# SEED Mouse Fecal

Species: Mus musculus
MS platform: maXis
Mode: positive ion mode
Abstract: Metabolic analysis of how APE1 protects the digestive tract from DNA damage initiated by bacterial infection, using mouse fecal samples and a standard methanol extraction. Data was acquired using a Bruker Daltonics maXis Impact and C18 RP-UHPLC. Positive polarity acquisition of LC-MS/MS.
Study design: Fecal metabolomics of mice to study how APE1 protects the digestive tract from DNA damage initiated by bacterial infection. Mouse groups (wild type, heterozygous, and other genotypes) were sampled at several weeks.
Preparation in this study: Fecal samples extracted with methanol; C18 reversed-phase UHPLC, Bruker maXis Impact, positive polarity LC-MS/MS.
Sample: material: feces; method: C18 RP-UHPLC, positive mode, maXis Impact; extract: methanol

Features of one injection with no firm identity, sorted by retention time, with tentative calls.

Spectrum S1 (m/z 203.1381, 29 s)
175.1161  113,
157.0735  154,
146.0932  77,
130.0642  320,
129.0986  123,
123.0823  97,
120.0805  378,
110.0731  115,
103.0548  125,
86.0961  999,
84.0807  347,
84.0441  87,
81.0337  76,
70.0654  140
Ion C9H19N2O3+, likely [M+H]+ of C9H18N2O3; structure open. Likely class: Carboxylic acids and derivatives.
Fragment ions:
- 70.0654 C4H8N+ (loss of C5H11NO3)
- 81.0337 C5H5O+ (loss of C4H14N2O2)
- 84.0441 C4H6NO+ (loss of C5H13NO2)
- 84.0807 C5H10N+ (loss of C4H9NO3)
- 86.0961 C5H12N+ (loss of C4H7NO3)
- 103.0548 C8H7+ (loss of CH12N2O3)
- 120.0805 C8H10N+ (loss of CH9NO3)

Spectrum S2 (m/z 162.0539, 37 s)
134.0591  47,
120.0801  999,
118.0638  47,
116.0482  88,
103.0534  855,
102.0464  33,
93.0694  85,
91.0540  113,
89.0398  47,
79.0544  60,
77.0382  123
Ion formula C9H8NO2+; adduct and structure open.
Fragment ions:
- 77.0382 C6H5+ (loss of C3H3NO2)
- 79.0544 C6H7+ (loss of C3HNO2)
- 89.0398 C7H5+ (loss of C2H3NO2)
- 91.0540 C7H7+ (loss of C2HNO2)
- 103.0534 C8H7+ (loss of CHNO2)
- 116.0482 C8H6N+ (loss of CH2O2)
- 118.0638 C8H8N+ (loss of CO2)
- 134.0591 C8H8NO+ (loss of CO)

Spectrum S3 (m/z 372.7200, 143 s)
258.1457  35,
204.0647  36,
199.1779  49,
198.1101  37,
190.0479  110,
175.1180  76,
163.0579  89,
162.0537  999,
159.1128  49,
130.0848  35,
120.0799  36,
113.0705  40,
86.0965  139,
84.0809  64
Small ions: 86.0965 C5H12N+, 84.0809 C5H10N+. No formula scored well. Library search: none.

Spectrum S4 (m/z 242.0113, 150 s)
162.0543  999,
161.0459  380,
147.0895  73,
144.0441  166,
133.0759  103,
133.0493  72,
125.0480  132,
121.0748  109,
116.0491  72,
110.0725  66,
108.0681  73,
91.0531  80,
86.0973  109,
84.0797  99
Ion formula probably C9H8NO5S+.
Fragment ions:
- 91.0531 C7H7+ (loss of C2HNO5S)
- 116.0491 C8H6N+ (loss of CH2O5S)
- 144.0441 C9H6NO+ (loss of H2O4S)
- 162.0543 C9H8NO2+ (loss of SO3)

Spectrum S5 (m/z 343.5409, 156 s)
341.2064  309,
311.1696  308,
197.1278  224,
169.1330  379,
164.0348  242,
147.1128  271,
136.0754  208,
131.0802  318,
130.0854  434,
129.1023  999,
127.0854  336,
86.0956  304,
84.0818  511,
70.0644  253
Small ions: 86.0956 C5H12N+, 84.0818 C5H10N+, 70.0644 C4H8N+. No formula scored well. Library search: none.

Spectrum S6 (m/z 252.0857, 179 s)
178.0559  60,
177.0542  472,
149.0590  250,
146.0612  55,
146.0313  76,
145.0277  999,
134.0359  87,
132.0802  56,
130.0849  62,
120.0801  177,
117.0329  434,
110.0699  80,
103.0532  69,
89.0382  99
[M+H]+ of C12H13NO5; best candidate, uncertain: N-feruloylglycine, COc1cc(C=CC(=O)NCC(=O)O)ccc1O.
Fragment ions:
- 89.0382 C7H5+ (loss of C5H9NO5)
- 103.0532 C8H7+ (loss of C4H7NO5)
- 117.0329 C8H5O+ (loss of C4H9NO4)
- 120.0801 C8H10N+ (loss of C4H4O5)
- 132.0802 C9H10N+ (loss of C3H4O5)
- 145.0277 C9H5O2+ (loss of C3H9NO3)
- 146.0612 C9H8NO+ (loss of C3H6O4)
- 149.0590 C9H9O2+ (loss of C3H5NO3)
- 177.0542 C10H9O3+ (loss of C2H5NO2)
Chance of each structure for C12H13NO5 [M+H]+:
- N-feruloylglycine, COc1cc(C=CC(=O)NCC(=O)O)ccc1O, p=0.59
- not listed, p=0.41

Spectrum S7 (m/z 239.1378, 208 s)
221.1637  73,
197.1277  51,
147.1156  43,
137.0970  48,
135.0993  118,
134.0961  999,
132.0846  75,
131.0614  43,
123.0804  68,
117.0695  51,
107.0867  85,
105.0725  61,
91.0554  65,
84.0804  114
Small ions: 107.0867 C8H11+, 84.0804 C5H10N+. Tentative formulas, best first: C12H19N2O3+, score 0.29. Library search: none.

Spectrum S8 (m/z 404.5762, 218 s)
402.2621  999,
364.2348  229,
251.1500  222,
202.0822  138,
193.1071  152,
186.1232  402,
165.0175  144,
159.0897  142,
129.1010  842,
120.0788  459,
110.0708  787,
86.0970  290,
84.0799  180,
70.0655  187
Small ions: 86.0970 C5H12N+, 84.0799 C5H10N+, 70.0655 C4H8N+. No formula scored well. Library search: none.
